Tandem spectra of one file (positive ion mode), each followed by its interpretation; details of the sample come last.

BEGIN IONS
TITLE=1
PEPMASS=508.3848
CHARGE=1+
69.0701 4 C5H9+
71.0587 2
83.0857 14 C6H11+
89.0599 34 C4H9O2+
93.0701 8 C7H9+
95.0858 6 C7H11+
97.0653 3
107.0856 17 C8H11+
109.1016 5 C8H13+
119.0857 4
121.1014 26 C9H13+
133.0862 14 C6H13O3+
135.1170 100 C10H15+
149.1326 15 C11H17+
151.0968 27 C6H15O4+
191.1799 22 C14H23+
195.1233 8 C8H19O5+
209.1910 3
291.8534 2
329.0844 2
372.1663 7
476.3535 4
END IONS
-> Likely formula C26H50O8 ([M+NH4]+, ion C26H54NO8+). Eluted at 1143 s.

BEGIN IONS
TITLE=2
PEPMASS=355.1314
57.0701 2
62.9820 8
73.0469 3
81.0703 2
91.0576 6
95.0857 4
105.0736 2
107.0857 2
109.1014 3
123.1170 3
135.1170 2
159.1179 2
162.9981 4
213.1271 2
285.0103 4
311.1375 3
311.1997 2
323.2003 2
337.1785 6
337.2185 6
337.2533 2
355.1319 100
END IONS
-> Low-mass fragments fit 135.1170 C10H15+, 123.1170 C9H15+, 109.1014 C8H13+, 107.0857 C8H11+, 95.0857 C7H11+, 81.0703 C6H9+, 57.0701 C4H9+. Eluted at 1148 s.

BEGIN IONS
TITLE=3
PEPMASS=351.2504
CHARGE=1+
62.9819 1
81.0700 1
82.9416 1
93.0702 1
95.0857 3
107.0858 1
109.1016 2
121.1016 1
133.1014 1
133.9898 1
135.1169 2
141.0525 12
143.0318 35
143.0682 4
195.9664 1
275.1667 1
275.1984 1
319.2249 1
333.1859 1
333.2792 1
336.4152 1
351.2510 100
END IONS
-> Low-mass fragments fit 135.1169 C10H15+, 109.1016 C8H13+, 95.0857 C7H11+. Ranked ion formulas (unconfirmed): C19H36NaO4+ (74% of fragment height). Eluted at 1158 s.

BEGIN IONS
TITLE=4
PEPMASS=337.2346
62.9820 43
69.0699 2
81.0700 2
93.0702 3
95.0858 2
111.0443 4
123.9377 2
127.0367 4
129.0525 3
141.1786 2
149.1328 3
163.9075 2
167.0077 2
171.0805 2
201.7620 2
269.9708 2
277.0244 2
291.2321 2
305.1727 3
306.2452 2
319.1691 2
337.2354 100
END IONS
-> Ion formula probably C18H34NaO4+. Another ion of the same compound would help confirm this. Eluted at 1169 s.

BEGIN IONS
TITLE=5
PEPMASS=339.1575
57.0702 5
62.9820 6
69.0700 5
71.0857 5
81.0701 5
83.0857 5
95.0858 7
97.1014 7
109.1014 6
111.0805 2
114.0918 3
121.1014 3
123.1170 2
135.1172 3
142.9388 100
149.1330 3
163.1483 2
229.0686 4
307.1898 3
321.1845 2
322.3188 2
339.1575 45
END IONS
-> Low-mass fragments fit 109.1014 C8H13+, 97.1014 C7H13+, 95.0858 C7H11+, 81.0701 C6H9+, 71.0857 C5H11+, 69.0700 C5H9+, 57.0702 C4H9+. Eluted at 1173 s.

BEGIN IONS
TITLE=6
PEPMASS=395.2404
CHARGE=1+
62.9820 2
81.0701 1
83.0857 1 C6H11+
93.9182 1
99.0057 1
123.1172 1 C9H15+
145.1016 1 C11H13+
147.1174 1 C11H15+
150.9085 1
185.0425 15 C6H10NaO5+
187.0582 22 C6H12NaO5+
244.9808 1
256.1194 1
314.6855 1
319.2252 1 C18H32NaO3+ (loss of C2H4O3)
363.2499 3
377.2303 3 C20H34NaO5+ (loss of H2O)
377.2539 1
395.2409 100 precursor
END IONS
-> Ion formula probably C20H36NaO6+. Eluted at 1178 s.

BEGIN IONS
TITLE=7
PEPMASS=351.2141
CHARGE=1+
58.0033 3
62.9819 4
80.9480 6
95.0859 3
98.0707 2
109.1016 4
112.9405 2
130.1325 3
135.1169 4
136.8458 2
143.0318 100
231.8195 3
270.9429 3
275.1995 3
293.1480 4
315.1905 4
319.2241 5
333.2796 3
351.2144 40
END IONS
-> Unknown. Eluted at 1204 s.

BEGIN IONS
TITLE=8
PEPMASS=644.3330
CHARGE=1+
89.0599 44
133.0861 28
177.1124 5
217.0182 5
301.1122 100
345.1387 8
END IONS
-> Low-mass fragments fit 133.0861 C6H13O3+, 89.0599 C4H9O2+. Eluted at 1215 s.

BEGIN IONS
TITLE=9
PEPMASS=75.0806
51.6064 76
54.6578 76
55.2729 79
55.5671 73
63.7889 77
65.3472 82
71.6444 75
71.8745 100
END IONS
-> Ion formula probably C4H11O+. A better scan would help confirm this. Eluted at 1216 s.

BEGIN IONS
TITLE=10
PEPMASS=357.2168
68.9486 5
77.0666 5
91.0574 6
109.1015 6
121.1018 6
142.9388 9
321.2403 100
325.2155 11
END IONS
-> Mass differences fit HCl to 321.2403. Low-mass fragments fit 121.1018 C9H13+, 109.1015 C8H13+. Eluted at 1223 s.

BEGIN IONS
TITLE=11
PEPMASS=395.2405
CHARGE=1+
62.9820 2
80.9479 1
89.0601 1 C4H9O2+
90.9768 5
121.1015 2 C9H13+
135.1171 1 C10H15+
185.0426 16 C6H10NaO5+
187.0580 27 C6H12NaO5+
259.1646 8
279.1568 1 C14H24NaO4+ (loss of C6H12O2)
298.7609 1
327.0997 2
377.2300 4 C20H34NaO5+ (loss of H2O)
395.2408 100 precursor
END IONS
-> Ion formula probably C20H36NaO6+. Eluted at 1235 s.

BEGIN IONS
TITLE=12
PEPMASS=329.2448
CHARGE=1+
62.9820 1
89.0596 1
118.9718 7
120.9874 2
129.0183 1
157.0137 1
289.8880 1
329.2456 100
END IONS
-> Low-mass fragments fit 89.0596 C4H9O2+. Eluted at 1247 s.

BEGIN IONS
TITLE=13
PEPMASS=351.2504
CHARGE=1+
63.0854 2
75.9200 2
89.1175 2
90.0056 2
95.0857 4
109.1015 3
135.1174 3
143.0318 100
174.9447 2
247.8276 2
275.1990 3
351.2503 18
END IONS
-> Ranked ion formulas (unconfirmed): C19H36NaO4+ (66% of fragment height). Eluted at 1255 s.

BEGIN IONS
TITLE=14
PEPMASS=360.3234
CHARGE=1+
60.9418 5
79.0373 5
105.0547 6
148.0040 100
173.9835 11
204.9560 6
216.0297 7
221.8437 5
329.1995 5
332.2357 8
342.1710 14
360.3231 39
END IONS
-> The ion is C22H43NNaO+. Another ion of the same compound would help confirm this. Some main peaks are unassigned, so the spectrum may be mixed. Eluted at 1263 s.

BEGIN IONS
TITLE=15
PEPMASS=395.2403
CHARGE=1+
62.9820 1
88.9757 1
122.9243 2
152.8594 1
175.9604 1
179.1643 1
184.0625 1
185.0424 24 C6H10NaO5+
187.0582 33 C6H12NaO5+
212.0030 1
319.2243 2 C18H32NaO3+ (loss of C2H4O3)
327.1005 3
327.2273 1
377.2302 2 C20H34NaO5+ (loss of H2O)
377.6696 1
395.2409 100 precursor
END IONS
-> Ion formula probably C20H36NaO6+. Eluted at 1281 s.

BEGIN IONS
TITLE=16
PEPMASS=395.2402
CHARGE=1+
75.8870 1
86.9487 1
87.9058 1
109.1011 1 C8H13+
109.8659 1
113.1409 1
122.9242 1
139.8636 1
143.0318 2 C4H8NaO4+
144.9347 2
158.9677 1
185.0424 26 C6H10NaO5+
187.0579 33 C6H12NaO5+
228.0585 1
319.2234 3
327.1005 9
327.2274 3
377.2293 3 C20H34NaO5+ (loss of H2O)
395.2408 100 precursor
END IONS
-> Ion formula probably C20H36NaO6+. Eluted at 1322 s.

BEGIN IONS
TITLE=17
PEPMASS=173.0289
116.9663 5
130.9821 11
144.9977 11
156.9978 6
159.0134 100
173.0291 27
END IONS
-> Mass differences fit C2H4 to 144.9977, C3H6 to 130.9821. Eluted at 1322 s.

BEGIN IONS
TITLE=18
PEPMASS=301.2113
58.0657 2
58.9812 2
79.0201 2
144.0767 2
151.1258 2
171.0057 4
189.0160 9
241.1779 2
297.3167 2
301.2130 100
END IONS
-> Low-mass fragments fit 58.0657 C3H8N+. Eluted at 1336 s.

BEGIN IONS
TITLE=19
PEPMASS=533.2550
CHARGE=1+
489.2645 2
500.2204 3
505.2610 5 C32H33N4O2+ (loss of CO)
515.2452 100 C33H31N4O2+ (loss of H2O)
518.2318 3
533.2554 54 precursor
END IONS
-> Likely formula C33H32N4O3 ([M+H]+, ion C33H33N4O3+). Class: Tetrapyrroles and derivatives. Eluted at 1337 s.

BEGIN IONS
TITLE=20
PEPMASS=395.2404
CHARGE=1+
50.0744 2
62.9818 3
69.0703 2
98.9967 2
122.9242 2
131.0124 2
143.0319 2 C4H8NaO4+
171.2159 2
183.0020 2
185.0423 35 C6H10NaO5+
187.0581 45 C6H12NaO5+
222.1417 2
233.2200 2
319.2241 3 C18H32NaO3+ (loss of C2H4O3)
327.1003 14
327.2273 7
377.2303 5 C20H34NaO5+ (loss of H2O)
395.2410 100 precursor
END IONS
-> Ion formula probably C20H36NaO6+. Eluted at 1361 s.

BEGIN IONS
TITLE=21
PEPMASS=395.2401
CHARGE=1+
90.0392 2
98.9128 2
102.8612 2
123.8869 2
139.0942 2
170.1558 1
175.8717 1
185.0423 36 C6H10NaO5+
187.0580 42 C6H12NaO5+
197.0527 2
280.9764 2
319.2248 4 C18H32NaO3+ (loss of C2H4O3)
327.1014 4
327.2278 2
377.2298 5 C20H34NaO5+ (loss of H2O)
395.2407 100 precursor
END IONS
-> Ion formula probably C20H36NaO6+. Eluted at 1407 s.

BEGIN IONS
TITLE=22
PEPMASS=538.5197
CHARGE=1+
57.0702 10 C4H9+
61.0459 3
67.0546 4
71.0858 9 C5H11+
81.0700 7 C6H9+
83.0857 7 C6H11+
85.1014 9 C6H13+
95.0859 9 C7H11+
97.1015 4 C7H13+
109.1016 6 C8H13+
123.1171 6 C9H15+
129.9236 3
130.9187 3
142.0827 3
165.8861 3
187.8640 3
266.2848 13 C18H36N+
278.2845 100 C19H36N+
281.2960 4
282.2798 23 C18H36NO+
283.2825 22
296.2950 16 C19H38NO+
END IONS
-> Likely formula C34H67NO3 ([M+H]+, ion C34H68NO3+). Eluted at 1433 s.

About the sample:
Instrument: Q Exactive HF
Material: river surface water
Extract: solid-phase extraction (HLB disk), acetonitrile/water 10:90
Setting: river, Luxembourg monitoring
Method: LC-HRMS Q Exactive HF, positive mode
Title: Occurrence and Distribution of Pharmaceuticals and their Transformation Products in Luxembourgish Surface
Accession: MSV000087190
